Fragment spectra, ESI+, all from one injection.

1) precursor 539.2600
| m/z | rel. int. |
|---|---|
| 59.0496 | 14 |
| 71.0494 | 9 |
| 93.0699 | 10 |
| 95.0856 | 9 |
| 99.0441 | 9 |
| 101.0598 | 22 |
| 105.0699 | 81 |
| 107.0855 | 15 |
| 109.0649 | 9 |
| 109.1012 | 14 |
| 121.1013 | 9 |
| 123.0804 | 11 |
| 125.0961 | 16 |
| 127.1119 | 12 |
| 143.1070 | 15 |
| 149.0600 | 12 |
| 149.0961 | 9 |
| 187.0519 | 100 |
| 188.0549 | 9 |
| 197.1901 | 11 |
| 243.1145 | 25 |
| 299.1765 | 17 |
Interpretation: Low-mass fragments fit 121.1013 C9H13+, 109.1012 C8H13+, 107.0855 C8H11+, 105.0699 C8H9+, 95.0856 C7H11+, 93.0699 C7H9+, 59.0496 C3H7O+. Formula candidates: C24H44O11P+ (100% of fragment height). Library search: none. Observed at 225 s.

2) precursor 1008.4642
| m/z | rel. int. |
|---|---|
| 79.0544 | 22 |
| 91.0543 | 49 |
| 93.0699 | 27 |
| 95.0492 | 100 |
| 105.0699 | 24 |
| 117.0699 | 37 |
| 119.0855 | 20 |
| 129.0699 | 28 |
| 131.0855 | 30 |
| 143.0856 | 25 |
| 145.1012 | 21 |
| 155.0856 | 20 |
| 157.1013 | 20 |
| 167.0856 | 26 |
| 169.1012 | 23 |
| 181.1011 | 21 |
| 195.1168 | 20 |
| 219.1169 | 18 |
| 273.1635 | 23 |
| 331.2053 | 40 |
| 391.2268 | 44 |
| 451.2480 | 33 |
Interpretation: Low-mass fragments fit 169.1012 C13H13+, 157.1013 C12H13+, 155.0856 C12H11+, 145.1012 C11H13+, 143.0856 C11H11+, 131.0855 C10H11+, 129.0699 C10H9+, 119.0855 C9H11+, 117.0699 C9H9+, 105.0699 C8H9+, 93.0699 C7H9+, 91.0543 C7H7+, 79.0544 C6H7+. Often a marker: 91.0543 (benzyl or tropylium); isomers are possible. No confident formula. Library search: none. Observed at 226 s.

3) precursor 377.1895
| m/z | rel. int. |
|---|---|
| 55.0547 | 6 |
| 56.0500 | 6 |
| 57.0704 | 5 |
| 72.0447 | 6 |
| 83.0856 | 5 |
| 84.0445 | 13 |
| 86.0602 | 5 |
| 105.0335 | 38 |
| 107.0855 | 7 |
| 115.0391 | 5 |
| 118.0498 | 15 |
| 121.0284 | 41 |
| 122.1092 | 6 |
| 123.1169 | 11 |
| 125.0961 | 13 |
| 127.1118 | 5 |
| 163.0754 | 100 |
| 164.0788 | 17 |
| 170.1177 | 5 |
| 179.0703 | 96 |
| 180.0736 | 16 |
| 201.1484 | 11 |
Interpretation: Low-mass fragments fit 123.1169 C9H15+, 118.0498 C4H8NO3+, 107.0855 C8H11+, 86.0602 C4H8NO+, 84.0445 C4H6NO+, 72.0447 C3H6NO+, 56.0500 C3H6N+, 55.0547 C4H7+. No confident formula. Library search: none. Observed at 226 s.

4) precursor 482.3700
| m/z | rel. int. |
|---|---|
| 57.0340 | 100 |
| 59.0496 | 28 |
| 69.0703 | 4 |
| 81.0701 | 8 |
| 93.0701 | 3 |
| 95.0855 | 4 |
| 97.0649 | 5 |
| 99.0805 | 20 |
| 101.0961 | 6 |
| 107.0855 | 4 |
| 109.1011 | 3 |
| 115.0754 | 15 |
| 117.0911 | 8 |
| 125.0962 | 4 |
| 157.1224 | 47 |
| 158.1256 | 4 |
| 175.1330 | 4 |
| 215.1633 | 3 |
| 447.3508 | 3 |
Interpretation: Ion C24H52NO8+, likely [M+NH4]+ of C24H48O8; structure open. Observed at 227 s.
Possible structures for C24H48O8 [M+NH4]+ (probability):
C=CCOCC(C)OCC(C)OCC(C)OCC(C)OCC(C)OCC(C)OCC(C)O (in silico), p=0.10
1,5,9,13,17,21,25,29-octaoxacyclodotriacontane, C1COCCCOCCCOCCCOCCCOCCCOCCCOCCCOC1, p=0.08
other, p=0.82
Assigned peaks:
57.0340 C3H5O+
59.0496 C3H7O+
81.0701 C6H9+
95.0855 C7H11+
97.0649 C6H9O+
99.0805 C6H11O+
101.0961 C6H13O+
107.0855 C8H11+
115.0754 C6H11O2+
117.0911 C6H13O2+
125.0962 C8H13O+
157.1224 C9H17O2+

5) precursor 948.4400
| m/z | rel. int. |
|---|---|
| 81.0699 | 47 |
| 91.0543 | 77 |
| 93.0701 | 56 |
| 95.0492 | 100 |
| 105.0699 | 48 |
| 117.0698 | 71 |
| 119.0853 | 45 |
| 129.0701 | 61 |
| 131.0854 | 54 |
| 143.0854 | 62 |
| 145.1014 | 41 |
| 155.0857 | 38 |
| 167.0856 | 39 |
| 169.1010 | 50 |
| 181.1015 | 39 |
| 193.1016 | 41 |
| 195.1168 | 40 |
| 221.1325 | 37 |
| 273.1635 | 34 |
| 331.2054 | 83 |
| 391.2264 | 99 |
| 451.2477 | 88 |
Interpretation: Low-mass fragments fit 169.1010 C13H13+, 155.0857 C12H11+, 145.1014 C11H13+, 143.0854 C11H11+, 131.0854 C10H11+, 129.0701 C10H9+, 119.0853 C9H11+, 117.0698 C9H9+, 105.0699 C8H9+, 93.0701 C7H9+, 91.0543 C7H7+, 81.0699 C6H9+. Often a marker: 91.0543 (benzyl or tropylium); isomers are possible. No confident formula. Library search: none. Observed at 227 s.

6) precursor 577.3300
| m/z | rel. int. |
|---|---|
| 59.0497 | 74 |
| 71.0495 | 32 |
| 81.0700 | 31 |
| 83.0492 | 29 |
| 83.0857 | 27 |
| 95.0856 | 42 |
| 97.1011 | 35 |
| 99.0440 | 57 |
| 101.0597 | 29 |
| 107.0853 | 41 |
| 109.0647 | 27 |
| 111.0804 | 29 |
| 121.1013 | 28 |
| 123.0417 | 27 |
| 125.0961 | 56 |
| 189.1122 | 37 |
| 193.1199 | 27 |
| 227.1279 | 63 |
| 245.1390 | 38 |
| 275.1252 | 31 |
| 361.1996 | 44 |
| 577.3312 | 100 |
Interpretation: Tentative composition C30H50NaO9+. Another ion of the same compound would help confirm this. Observed at 227 s.
Assigned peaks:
59.0497 C3H7O+
71.0495 C4H7O+
81.0700 C6H9+
83.0492 C5H7O+
83.0857 C6H11+
95.0856 C7H11+
97.1011 C7H13+
99.0440 C5H7O2+
101.0597 C5H9O2+
107.0853 C8H11+
109.0647 C7H9O+
111.0804 C7H11O+
121.1013 C9H13+
123.0417 C5H8NaO2+
125.0961 C8H13O+
189.1122 C9H17O4+
193.1199 C10H18NaO2+
227.1279 C12H19O4+
245.1390 C12H21O5+
275.1252 C14H20NaO4+
577.3312 C30H50NaO9+ (precursor)

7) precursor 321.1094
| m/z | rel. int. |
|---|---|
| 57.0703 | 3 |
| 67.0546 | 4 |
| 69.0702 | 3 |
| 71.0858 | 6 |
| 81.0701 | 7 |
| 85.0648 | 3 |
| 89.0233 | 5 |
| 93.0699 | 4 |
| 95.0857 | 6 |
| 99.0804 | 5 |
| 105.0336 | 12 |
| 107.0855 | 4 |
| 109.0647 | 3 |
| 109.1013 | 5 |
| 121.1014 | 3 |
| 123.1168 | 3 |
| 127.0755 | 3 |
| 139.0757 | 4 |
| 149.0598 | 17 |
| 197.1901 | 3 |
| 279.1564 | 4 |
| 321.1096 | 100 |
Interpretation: Tentative composition C15H22KO5+. Observed at 228 s.
Assigned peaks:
57.0703 C4H9+
67.0546 C5H7+
69.0702 C5H9+
71.0858 C5H11+
81.0701 C6H9+
85.0648 C5H9O+
89.0233 C3H5O3+
93.0699 C7H9+
95.0857 C7H11+
99.0804 C6H11O+
105.0336 C7H5O+
107.0855 C8H11+
109.0647 C7H9O+
109.1013 C8H13+
121.1014 C9H13+
123.1168 C9H15+
127.0755 C7H11O2+
139.0757 C8H11O2+
149.0598 C9H9O2+
321.1096 C15H22KO5+ (precursor)

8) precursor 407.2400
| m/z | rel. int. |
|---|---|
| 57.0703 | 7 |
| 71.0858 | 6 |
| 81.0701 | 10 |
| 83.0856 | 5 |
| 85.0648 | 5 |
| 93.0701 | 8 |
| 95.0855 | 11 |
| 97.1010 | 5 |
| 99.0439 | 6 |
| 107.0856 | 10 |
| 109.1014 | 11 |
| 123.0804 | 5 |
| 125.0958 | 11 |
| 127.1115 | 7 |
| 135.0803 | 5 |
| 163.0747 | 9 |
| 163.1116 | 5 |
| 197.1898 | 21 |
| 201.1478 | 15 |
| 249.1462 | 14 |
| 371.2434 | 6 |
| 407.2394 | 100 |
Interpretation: Ion C21H36NaO6+, likely [M+Na]+ of C21H36O6; structure open. Another ion of the same compound would help confirm this. Observed at 228 s.
Assigned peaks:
57.0703 C4H9+
71.0858 C5H11+
81.0701 C6H9+
83.0856 C6H11+
85.0648 C5H9O+
93.0701 C7H9+
95.0855 C7H11+
97.1010 C7H13+
99.0439 C5H7O2+
107.0856 C8H11+
109.1014 C8H13+
123.0804 C8H11O+
125.0958 C8H13O+
127.1115 C8H15O+
135.0803 C9H11O+
163.0747 C10H11O2+
163.1116 C11H15O+
197.1898 C13H25O+
201.1478 C11H21O3+
249.1462 C13H22NaO3+
407.2394 C21H36NaO6+ (precursor)

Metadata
Organism: Homo sapiens
Mass spectrometer: Q Exactive
Method: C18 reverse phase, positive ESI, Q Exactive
Extract: ethanol-water (9:1)
Time: day 6
Material: oral cavity swab
